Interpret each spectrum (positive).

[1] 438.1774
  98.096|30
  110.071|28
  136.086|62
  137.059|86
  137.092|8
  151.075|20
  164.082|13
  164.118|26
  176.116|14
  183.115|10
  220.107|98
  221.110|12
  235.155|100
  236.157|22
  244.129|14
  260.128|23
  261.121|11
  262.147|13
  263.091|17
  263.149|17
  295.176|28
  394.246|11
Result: Precursor loses C6H8O6 to 262.147. Fragments with one fitting formula: 136.086 C7H10N3+, 98.096 C6H12N+. Ranked ion formulas (unconfirmed): C22H24N5O5+ 0.11. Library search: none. It comes off at 175 s.

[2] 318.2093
  85.028|100 C4H5O2+
  86.033|4
  144.101|18 C7H14NO2+
  155.142|8 C10H19O+
  257.174|11
  316.247|21
Result: Likely formula C16H31NO3S ([M+H]+, ion C16H32NO3S+). A better scan would help confirm this. It comes off at 292 s.

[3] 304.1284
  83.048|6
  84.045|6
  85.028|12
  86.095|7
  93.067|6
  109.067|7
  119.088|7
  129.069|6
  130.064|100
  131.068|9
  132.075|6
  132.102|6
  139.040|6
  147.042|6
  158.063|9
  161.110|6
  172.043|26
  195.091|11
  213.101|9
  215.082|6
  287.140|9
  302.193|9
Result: Composition C15H18N3O4+; not identified further. A better scan would help confirm this. It comes off at 135 s.

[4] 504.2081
  137.062|4
  141.020|6
  151.076|27
  169.084|5
  197.080|100 C10H13O4+
  198.085|12
  227.120|4
  261.112|7 C15H17O4+
  293.139|17 C16H21O5+
  326.143|4 C12H24NO9+
  328.154|7 C19H22NO4+
  330.168|4 C19H24NO4+
Result: Likely formula C22H30O12 ([M+NH4]+, ion C22H34NO12+). A better scan would help confirm this. It comes off at 216 s.

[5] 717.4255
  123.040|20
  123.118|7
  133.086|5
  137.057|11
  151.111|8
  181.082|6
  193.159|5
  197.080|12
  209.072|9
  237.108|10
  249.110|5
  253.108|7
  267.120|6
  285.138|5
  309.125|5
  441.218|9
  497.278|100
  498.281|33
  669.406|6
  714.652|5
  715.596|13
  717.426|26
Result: Fragments with one fitting formula: 133.086 C6H13O3+, 123.118 C9H15+. No formula scored well. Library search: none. It comes off at 608 s.

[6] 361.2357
  123.041|5 C5H8NaO2+
  191.067|6 C9H12NaO3+
  359.256|4
  361.236|100 C20H34NaO4+ precursor
Result: Best ion formula, uncertain: C20H34NaO4+. It comes off at 660 s.

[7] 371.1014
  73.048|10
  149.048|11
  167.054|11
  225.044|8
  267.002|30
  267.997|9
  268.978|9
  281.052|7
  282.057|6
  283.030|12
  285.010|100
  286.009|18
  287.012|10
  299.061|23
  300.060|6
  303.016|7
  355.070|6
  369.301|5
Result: Likely siloxane background ion. It comes off at 496 s.

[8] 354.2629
  84.043|5
  99.044|100 C5H7O2+
  100.048|5
  121.065|6 C8H9O+
  297.211|8
  354.264|30 C20H36NO4+ precursor
Result: Best ion formula, uncertain: C20H36NO4+. It comes off at 341 s.

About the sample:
Sample origin: Homo sapiens
Acquired on: maXis
Material: urine
Treatment: storage in freezer for 3 months
Project: Urine Storage Study 5.16.22
Accession: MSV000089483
